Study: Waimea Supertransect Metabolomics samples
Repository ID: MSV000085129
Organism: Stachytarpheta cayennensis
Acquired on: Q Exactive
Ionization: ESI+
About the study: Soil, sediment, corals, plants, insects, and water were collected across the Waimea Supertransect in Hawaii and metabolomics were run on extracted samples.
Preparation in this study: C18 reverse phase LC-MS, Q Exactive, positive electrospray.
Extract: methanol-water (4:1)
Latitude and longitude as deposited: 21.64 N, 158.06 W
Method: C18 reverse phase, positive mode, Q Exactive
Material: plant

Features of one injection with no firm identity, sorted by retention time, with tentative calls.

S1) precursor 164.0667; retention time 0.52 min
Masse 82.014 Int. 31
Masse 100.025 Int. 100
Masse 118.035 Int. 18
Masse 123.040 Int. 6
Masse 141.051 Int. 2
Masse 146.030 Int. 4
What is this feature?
Reads as magnesium adduct ion (MgC6H10N3O+). Confidence 0.56.

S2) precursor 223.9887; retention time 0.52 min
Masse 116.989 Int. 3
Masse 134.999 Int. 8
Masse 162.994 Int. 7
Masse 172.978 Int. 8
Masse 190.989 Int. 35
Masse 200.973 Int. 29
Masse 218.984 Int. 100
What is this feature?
Likely metal adduct ion. Confidence 0.58.

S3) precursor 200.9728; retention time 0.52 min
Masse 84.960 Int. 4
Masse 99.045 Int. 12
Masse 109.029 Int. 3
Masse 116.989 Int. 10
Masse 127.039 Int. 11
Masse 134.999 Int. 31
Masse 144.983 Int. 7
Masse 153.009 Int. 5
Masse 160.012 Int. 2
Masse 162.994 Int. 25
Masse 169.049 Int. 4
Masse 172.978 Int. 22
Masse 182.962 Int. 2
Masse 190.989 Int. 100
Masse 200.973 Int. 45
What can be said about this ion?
Reads as calcium adduct ion (CaC8H3NO3+). A better scan would help confirm this. Confidence 0.91.

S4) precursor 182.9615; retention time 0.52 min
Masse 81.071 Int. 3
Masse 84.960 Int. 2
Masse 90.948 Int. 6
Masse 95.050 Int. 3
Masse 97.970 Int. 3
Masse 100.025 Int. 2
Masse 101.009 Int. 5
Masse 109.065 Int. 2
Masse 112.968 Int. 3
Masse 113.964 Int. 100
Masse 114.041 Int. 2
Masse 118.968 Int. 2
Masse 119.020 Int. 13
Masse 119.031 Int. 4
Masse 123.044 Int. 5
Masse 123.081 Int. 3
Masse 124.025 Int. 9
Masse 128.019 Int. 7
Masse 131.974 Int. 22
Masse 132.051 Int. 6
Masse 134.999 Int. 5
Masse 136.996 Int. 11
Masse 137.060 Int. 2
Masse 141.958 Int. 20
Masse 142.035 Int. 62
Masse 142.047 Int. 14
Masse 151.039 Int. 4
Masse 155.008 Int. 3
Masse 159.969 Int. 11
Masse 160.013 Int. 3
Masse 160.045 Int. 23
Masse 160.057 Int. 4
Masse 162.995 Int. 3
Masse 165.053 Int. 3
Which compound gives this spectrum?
Likely inorganic or metal-containing ion. A better scan would help confirm this. Confidence 0.71.

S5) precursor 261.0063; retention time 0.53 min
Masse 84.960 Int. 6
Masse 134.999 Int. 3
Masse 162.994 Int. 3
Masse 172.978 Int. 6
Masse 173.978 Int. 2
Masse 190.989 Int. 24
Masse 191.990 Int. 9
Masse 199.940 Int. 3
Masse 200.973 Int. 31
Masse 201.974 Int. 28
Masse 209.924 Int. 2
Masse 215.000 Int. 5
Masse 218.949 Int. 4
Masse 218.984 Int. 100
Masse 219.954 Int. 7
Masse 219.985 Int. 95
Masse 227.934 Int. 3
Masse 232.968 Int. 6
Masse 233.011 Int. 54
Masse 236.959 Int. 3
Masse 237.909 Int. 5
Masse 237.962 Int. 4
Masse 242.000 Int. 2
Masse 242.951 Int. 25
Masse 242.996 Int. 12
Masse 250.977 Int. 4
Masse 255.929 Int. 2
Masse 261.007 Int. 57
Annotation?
Likely inorganic or metal-containing ion. Confidence 0.80.

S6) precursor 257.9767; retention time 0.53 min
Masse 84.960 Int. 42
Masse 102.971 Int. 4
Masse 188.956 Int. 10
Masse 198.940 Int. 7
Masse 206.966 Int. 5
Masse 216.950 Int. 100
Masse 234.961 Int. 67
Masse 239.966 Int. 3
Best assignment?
Likely inorganic or metal-containing ion. Confidence 0.80.

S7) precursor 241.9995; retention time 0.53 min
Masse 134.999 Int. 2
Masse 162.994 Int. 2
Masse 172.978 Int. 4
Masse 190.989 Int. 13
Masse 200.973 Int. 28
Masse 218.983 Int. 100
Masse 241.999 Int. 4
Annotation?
Likely inorganic or metal-containing ion. Confidence 0.80.

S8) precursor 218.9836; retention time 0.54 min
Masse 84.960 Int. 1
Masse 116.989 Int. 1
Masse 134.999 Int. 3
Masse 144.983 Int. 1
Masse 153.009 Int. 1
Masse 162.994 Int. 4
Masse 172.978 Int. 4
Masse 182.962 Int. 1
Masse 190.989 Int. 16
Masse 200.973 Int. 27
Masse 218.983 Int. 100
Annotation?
Likely inorganic or metal-containing ion. A better scan would help confirm this. Confidence 0.78.

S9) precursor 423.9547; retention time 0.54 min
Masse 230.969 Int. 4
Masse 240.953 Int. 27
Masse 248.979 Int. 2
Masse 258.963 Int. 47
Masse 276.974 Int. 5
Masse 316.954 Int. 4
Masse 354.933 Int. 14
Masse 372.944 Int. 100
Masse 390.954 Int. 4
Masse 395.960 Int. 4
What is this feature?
Likely inorganic or metal-containing ion. Confidence 0.80.

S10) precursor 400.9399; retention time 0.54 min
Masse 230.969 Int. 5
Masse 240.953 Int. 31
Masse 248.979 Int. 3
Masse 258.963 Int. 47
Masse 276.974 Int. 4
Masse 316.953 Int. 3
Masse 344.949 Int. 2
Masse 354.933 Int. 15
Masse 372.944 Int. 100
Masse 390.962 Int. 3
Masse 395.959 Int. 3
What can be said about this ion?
Likely inorganic or metal-containing ion. Confidence 0.80.

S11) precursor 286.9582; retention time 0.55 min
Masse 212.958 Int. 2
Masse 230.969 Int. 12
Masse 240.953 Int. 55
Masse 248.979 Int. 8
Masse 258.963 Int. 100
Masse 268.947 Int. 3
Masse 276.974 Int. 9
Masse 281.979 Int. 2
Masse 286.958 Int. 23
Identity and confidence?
Likely inorganic or metal-containing ion. Confidence 0.80.

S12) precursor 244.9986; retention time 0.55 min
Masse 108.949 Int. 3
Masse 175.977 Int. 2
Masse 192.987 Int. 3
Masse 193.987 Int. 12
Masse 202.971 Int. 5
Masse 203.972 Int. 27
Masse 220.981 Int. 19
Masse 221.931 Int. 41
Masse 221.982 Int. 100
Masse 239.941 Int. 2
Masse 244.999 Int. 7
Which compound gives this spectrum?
Likely inorganic or metal-containing ion. Confidence 0.80.

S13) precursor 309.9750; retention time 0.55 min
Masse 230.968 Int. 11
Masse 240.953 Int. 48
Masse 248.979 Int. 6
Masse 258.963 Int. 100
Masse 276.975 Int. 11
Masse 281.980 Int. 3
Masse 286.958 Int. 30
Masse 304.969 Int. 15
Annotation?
Likely inorganic or metal-containing ion. Confidence 0.80.

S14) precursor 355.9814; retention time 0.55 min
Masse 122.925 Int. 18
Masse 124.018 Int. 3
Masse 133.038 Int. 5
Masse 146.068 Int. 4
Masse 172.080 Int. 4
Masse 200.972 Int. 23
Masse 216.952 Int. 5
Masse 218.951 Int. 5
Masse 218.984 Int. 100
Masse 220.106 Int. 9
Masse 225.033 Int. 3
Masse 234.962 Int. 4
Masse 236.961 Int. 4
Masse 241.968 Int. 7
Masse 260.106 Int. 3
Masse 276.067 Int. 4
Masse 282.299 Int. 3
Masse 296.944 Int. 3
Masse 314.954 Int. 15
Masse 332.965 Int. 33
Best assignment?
Likely inorganic or metal-containing ion. Confidence 0.80.

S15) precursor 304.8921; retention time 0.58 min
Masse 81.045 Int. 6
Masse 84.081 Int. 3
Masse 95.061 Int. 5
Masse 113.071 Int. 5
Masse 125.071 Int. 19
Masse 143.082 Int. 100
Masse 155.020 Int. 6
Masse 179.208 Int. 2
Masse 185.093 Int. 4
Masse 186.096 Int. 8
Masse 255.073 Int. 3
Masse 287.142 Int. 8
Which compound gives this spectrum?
Likely inorganic or metal-containing ion. A better scan would help confirm this. Confidence 0.78.

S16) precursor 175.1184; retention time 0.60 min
Masse 88.040 Int. 2
Masse 91.055 Int. 4
Masse 112.076 Int. 7
Masse 112.087 Int. 10 C5H10N3+
Masse 114.103 Int. 2
Masse 115.087 Int. 2
Masse 116.071 Int. 79 C5H10NO2+ (piece *CCCC(N)C(=O)O)
Masse 119.049 Int. 3
Masse 130.098 Int. 30 C5H12N3O+
Masse 147.044 Int. 14
Masse 157.108 Int. 6 C6H13N4O+
Masse 158.092 Int. 28 C6H12N3O2+
Masse 175.119 Int. 100 precursor
Best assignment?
[M+H]+ of C6H14N4O2, probably Arginine, NC(N)=NCCCC(N)C(=O)O. Confidence 0.87.
Chance of each structure for C6H14N4O2 [M+H]+: Arginine, NC(N)=NCCCC(N)C(=O)O (0.87); other (0.13)
